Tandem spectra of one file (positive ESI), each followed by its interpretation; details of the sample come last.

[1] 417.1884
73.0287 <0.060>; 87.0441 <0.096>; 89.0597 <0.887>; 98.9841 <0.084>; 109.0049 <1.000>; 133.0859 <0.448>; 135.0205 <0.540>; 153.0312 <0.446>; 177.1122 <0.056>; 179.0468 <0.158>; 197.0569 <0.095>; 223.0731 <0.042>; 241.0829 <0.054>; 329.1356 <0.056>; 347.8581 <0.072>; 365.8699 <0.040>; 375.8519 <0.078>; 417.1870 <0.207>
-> Tentative composition C16H34O10P+. This ion alone may not settle the call. It comes off at 2.0 min.
Peak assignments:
  73.0287: C3H5O2+
  87.0441: C4H7O2+
  89.0597: C4H9O2+
  98.9841: H4O4P+
  109.0049: C2H6O3P+
  135.0205: C4H8O3P+
  153.0312: C4H10O4P+
  177.1122: C8H17O4+
  179.0468: C6H12O4P+
  197.0569: C6H14O5P+
  223.0731: C8H16O5P+
  241.0829: C8H18O6P+
  329.1356: C12H26O8P+ (loss of C4H8O2)
  417.1870: C16H34O10P+ precursor

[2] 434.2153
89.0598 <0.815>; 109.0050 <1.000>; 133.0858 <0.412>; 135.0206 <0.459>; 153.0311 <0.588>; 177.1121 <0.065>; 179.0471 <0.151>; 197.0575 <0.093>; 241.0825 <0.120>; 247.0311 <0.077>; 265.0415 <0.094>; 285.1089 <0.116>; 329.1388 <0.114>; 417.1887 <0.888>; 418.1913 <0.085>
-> Ion C16H37NO10P+, likely [M+NH4]+ of C16H33O10P; structure open. It comes off at 2.0 min.
Peak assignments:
  89.0598: C4H9O2+
  109.0050: C2H6O3P+
  135.0206: C4H8O3P+
  153.0311: C4H10O4P+
  177.1121: C8H17O4+
  179.0471: C6H12O4P+
  197.0575: C6H14O5P+
  241.0825: C8H18O6P+
  285.1089: C10H22O7P+
  329.1388: C15H24NO5P+•
  417.1887: C16H34O10P+ (loss of NH3)
Chance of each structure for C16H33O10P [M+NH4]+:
  O=P1(O)CCOCCOCCOCCOCCOCCOCCOCCO1 (in silico): 18%
  something else: 82%

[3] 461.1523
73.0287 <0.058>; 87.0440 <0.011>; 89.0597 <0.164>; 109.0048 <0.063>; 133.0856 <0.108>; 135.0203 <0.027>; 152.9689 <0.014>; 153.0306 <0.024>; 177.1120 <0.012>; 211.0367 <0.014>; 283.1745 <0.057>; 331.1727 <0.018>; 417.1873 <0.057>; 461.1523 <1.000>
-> By mass alone: 89.0597 C4H9O2+, 87.0440 C4H7O2+, 73.0287 C3H5O2+. Often a marker: 89.0597 (polyethylene glycol unit); isomers are possible. It comes off at 2.0 min.

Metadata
Organism: Homo sapiens
MS platform: Q Exactive
Study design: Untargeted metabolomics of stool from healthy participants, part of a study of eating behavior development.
Run details: method: C18 RP-UHPLC, Q Exactive, positive mode; extract: ethanol-water (9:1); material: stool; clinical group: healthy
Title: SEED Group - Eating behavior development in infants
Keywords: Metabolomics
